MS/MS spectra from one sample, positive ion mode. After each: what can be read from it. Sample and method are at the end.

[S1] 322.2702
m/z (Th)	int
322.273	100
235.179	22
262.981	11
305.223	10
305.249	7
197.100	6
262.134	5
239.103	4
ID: Ion formula C18H37NNaO2+; adduct and structure open. This ion alone may not settle the call. tR 2.3 min.

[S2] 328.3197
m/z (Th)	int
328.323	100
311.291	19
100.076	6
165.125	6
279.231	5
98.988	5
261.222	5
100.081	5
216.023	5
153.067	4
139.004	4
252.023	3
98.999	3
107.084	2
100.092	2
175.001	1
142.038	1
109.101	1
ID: Ion formula C20H42NO2+; adduct and structure open. tR 2.3 min.

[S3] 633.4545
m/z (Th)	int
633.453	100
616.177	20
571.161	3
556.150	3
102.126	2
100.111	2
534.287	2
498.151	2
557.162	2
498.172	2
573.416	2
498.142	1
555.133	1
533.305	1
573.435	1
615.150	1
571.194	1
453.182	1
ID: Tentative composition C32H66NaO10+. This ion alone may not settle the call. tR 2.4 min.

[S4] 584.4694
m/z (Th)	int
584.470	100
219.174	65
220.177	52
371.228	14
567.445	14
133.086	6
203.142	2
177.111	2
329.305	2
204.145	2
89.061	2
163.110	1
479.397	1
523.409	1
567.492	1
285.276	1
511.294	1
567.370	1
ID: [M+NH4]+ of C30H62O9; a weak lead is CCCCCCCCCCCCCCOCCOCCOCCOCCOCCOCCOCCOCCO or something close to it. A better scan would help confirm this. Estimated probability 0.61. tR 2.5 min.
Peaks:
584.470 C30H66NO9+ (precursor)
567.445 C30H63O9+ (loss of NH3)
371.228 C16H35O9+
219.174 C15H23O+
133.086 C6H13O3+
Candidates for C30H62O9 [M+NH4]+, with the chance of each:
CCCCCCCCCCCCCCOCCOCCOCCOCCOCCOCCOCCOCCO: 61%
not listed: 39%

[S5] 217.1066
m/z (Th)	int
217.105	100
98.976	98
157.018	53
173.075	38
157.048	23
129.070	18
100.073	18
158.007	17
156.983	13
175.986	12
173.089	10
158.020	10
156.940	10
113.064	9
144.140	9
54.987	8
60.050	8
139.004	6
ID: Tentative composition C10H17O5+. The call may need more than this one scan. Some main peaks are unassigned, so the spectrum may be mixed. tR 2.5 min.

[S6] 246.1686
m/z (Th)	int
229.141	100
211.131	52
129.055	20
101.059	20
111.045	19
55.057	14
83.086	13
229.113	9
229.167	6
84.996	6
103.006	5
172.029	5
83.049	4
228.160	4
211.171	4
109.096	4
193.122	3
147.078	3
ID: Tentative composition C12H24NO4+. The call may need more than this one scan. Estimated probability 0.63. tR 3.1 min.
Peaks:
229.141 C12H21O4+ (loss of NH3)
228.160 C12H22NO3+ (loss of H2O)
129.055 C6H9O3+ (loss of C6H15NO)
101.059 C5H9O2+ (loss of C7H15NO2)
83.086 C6H11+ (loss of C6H13NO4)
83.049 C5H7O+ (loss of C7H17NO3)

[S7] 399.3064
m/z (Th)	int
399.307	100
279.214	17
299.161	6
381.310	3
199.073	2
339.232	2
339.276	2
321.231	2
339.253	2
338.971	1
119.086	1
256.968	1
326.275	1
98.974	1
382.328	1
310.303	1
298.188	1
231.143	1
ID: Tentative composition C21H44NaO5+. This ion alone may not settle the call. tR 2.3 min.

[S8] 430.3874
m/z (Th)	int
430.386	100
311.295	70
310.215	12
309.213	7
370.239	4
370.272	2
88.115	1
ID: Ion formula C25H52NO4+; adduct and structure open. A better scan would help confirm this. Estimated probability 0.95. tR 2.5 min.
Peaks:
430.386 C25H52NO4+ (precursor)
311.295 C20H39O2+ (loss of C5H13NO2)
Candidates, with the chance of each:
2-[2-[2-(methylamino)ethoxy]ethoxy]ethyl octadecanoate, CCCCCCCCCCCCCCCCCC(=O)OCCOCCOCCNC as [M+H]+: 6%
bis(2-hydroxyethyl)-methyl-(2-octadecanoyloxyethyl)azanium, CCCCCCCCCCCCCCCCCC(=O)OCC[N+](C)(CCO)CCO as [M]+: 4%
not listed: 90%

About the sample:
Organism listed for the study: Homo sapiens
Study: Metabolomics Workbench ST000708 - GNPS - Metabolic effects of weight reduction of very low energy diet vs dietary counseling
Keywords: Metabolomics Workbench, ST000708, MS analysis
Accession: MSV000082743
